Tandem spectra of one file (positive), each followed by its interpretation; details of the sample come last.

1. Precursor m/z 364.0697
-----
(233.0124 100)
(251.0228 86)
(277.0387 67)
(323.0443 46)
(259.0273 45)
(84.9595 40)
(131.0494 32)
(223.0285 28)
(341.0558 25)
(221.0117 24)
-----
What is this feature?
Likely calcium adduct ion: CaC15H18NO7+. Elutes at 0.8 min.

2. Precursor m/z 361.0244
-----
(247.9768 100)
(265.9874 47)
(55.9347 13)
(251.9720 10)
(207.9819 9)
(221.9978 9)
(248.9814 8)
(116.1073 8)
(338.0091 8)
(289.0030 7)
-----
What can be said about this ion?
Reads as inorganic or metal-containing ion. Elutes at 0.6 min.

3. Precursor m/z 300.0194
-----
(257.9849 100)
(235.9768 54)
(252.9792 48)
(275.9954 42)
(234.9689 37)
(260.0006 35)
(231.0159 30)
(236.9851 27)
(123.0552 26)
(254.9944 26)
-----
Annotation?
No confident formula. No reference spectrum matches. Elutes at 0.9 min.

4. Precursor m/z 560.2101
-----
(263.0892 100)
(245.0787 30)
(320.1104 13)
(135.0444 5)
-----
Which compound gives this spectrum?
Candidate ion formulas, none certain: C21H39NO14P+, score 0.58; C26H35NNaO11+, score 0.41. Assuming C21H39NO14P+: fragment formulas: 320.1104 C9H23NO9P+, 263.0892 C7H20O8P+, 245.0787 C7H18O7P+, 135.0444 C8H7O2+. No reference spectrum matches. Elutes at 1.2 min.

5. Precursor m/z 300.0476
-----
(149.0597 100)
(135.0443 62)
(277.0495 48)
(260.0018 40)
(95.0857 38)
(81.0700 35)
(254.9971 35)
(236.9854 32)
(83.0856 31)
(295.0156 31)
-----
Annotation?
Low-mass fragments fit 95.0857 C7H11+, 83.0856 C6H11+, 81.0700 C6H9+. No confident formula. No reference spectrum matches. Elutes at 1.1 min.

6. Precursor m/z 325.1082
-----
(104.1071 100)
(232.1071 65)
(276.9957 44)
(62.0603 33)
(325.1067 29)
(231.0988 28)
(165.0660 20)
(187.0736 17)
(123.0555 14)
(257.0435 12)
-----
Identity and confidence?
Low-mass fragments fit 123.0555 C6H7N2O+, 104.1071 C5H14NO+, 62.0603 C2H8NO+. Often a marker: 104.1071 (choline); isomers are possible. No confident formula. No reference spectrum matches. Elutes at 0.7 min.

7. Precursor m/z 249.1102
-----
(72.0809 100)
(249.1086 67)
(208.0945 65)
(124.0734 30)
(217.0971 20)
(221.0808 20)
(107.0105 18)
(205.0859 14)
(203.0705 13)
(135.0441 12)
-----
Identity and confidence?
Tentative composition C12H18NaO4+. This ion alone may not settle the call. Elutes at 0.8 min.

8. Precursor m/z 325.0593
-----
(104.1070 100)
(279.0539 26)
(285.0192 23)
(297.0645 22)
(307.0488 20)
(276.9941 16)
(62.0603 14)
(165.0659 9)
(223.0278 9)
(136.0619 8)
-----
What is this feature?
Reads as metal adduct ion. Elutes at 1.0 min.

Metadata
Species: Alternaria
Instrument: Q Exactive
This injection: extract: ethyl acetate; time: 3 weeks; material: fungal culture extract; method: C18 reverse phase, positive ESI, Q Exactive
Data set: Chemical and Genetic Fungal Diversity
